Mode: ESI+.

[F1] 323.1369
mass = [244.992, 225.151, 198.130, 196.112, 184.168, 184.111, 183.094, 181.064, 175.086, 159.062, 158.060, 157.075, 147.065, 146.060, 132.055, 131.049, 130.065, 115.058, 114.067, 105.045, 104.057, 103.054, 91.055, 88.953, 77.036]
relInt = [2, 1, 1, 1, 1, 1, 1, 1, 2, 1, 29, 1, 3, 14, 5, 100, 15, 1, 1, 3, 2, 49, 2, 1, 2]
label = ["", "", "", "", "", "", "", "", "", "", "C10H8NO+", "", "", "C9H8NO+", "", "C9H7O+", "C9H8N+", "", "", "", "", "C8H7+", "", "", ""]
-> Tentatively O=C(C=Cc1ccccc1)NCCC1(O)C(=O)Nc2ccccc21 (C19H18N2O3, [M+H]+). (p = 0.67). It comes off at 2.6 min.
Structure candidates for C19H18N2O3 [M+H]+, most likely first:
  0.67 O=C(C=Cc1ccccc1)NCCC1(O)C(=O)Nc2ccccc21
  0.33 other

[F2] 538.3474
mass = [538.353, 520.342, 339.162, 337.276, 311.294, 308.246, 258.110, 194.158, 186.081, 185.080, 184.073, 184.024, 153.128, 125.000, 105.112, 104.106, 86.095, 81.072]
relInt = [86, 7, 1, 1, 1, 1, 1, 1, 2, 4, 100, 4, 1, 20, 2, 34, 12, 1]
label = ["C26H53NO8P+ precursor", "C26H51NO7P+ loss of H2O", "", "", "", "", "", "", "", "", "C5H15NO4P+", "", "", "C2H6O4P+", "", "C5H14NO+", "C5H12N+", ""]
-> Likely the lipid LPC 18:1;O (C26H52NO8P, [M+H]+). (p = 0.90). It comes off at 3.2 min.

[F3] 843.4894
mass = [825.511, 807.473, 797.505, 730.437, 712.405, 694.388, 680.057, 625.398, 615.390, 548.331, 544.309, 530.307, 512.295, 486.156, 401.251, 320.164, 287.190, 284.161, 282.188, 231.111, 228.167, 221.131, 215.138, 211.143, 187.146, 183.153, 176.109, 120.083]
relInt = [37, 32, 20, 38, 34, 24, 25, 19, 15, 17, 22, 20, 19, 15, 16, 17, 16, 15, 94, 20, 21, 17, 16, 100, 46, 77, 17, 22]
label = ["", "C42H67N2O13+ loss of 2 H2O", "", "C37H64NO13+", "", "", "", "", "", "C23H50NO13+", "C27H46NO10+", "C30H44NO7+", "", "C21H28NO12+", "", "C21H22NO2+", "", "", "", "", "", "", "C10H19N2O3+", "C11H19N2O2+", "", "", "C11H14NO+", ""]
-> Best ion formula, uncertain: C42H71N2O15+. This ion alone may not settle the call. (p = 0.61). It comes off at 3.2 min.

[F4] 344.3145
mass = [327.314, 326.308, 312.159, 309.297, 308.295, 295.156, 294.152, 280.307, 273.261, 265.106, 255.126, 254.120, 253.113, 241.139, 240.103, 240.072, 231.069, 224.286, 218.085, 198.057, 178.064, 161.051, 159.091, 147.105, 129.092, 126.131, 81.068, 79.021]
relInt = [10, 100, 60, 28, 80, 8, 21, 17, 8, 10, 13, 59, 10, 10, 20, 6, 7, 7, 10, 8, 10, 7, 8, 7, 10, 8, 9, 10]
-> Tentatively the lipid Cer 20:0;O2 (C20H41NO3, [M+H]+). It comes off at 3.2 min.

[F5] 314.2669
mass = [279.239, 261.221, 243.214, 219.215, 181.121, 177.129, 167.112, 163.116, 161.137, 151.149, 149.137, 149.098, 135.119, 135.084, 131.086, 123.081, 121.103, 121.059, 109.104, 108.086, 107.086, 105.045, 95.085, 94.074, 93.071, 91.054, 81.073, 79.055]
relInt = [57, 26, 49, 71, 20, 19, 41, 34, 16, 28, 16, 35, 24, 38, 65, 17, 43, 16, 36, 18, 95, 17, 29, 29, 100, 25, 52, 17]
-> Best ion formula, uncertain: C18H36NO3+. Some main peaks are unassigned, so the spectrum may be mixed. It comes off at 3.9 min.

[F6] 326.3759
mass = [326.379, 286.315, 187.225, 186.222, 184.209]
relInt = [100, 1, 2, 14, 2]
label = ["C22H48N+ precursor", "", "", "C12H28N+", ""]
-> Likely Didecyl-dimethylammonium, CCCCCCCCCC[N+](C)(C)CCCCCCCCCC or a close isomer (C22H48N, [M]+). Class: Organonitrogen compounds. This scan alone may not settle the call. (p = 0.78). It comes off at 4.1 min.
Structure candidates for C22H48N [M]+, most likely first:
  0.78 Didecyl-dimethylammonium, CCCCCCCCCC[N+](C)(C)CCCCCCCCCC
  0.22 other

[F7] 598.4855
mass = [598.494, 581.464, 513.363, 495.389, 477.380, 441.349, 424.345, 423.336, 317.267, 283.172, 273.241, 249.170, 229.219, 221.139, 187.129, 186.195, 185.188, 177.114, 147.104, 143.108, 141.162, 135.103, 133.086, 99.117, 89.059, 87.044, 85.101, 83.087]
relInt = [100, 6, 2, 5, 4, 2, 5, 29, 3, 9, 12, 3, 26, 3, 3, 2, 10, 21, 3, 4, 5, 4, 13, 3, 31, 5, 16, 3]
label = ["C31H68NO9+ precursor", "C31H65O9+ loss of NH3", "", "C26H55O8+", "", "", "", "C22H47O7+", "C18H37O4+", "", "C16H33O3+", "C12H25O5+", "", "", "", "", "C12H25O+", "", "", "C8H15O2+", "C10H21+", "C6H15O3+", "", "C7H15+", "", "C4H7O2+", "C6H13+", "C6H11+"]
-> Ion C31H68NO9+, likely [M+NH4]+ of C31H64O9; structure open. (p = 0.75). It comes off at 4.8 min.
Structure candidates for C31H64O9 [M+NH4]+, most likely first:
  0.44 CCCCCCCCCCCCCCCOCCOCCOCCOCCOCCOCCOCCOCCO
  0.05 CCCCCCCCCCOCCOCCOCCOCCOCCOCCOCCOCCOCCCCC
  0.03 CCCCCCCCOCCOCCOCCOCCOCCOCCOCCOCCOCCCCCCC
  0.48 other

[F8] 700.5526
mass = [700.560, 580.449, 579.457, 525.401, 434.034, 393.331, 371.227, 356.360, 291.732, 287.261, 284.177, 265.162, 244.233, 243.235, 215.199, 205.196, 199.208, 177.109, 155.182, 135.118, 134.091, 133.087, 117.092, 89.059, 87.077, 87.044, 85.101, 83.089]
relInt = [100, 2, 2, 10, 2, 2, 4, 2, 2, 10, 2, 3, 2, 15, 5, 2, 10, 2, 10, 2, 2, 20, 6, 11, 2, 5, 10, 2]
label = ["C36H78NO11+ precursor", "", "", "C27H57O9+", "", "", "C16H35O9+", "", "", "", "", "C12H25O6+", "", "", "C13H27O2+", "C15H25+", "C13H27O+", "", "", "C10H15+", "", "C6H13O3+", "C6H13O2+", "C4H9O2+", "", "C4H7O2+", "C6H13+", ""]
-> Best ion formula, uncertain: C36H78NO11+. (p = 0.58). It comes off at 4.9 min.

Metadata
MS platform: Maxis II HD Bruker q-TOF
Material: (3S,4R)-4-(hydroxymethyl)-3-[(1S)-1-hydroxy-5-methylhexyl]oxolan-2-one
Run type: standard
Data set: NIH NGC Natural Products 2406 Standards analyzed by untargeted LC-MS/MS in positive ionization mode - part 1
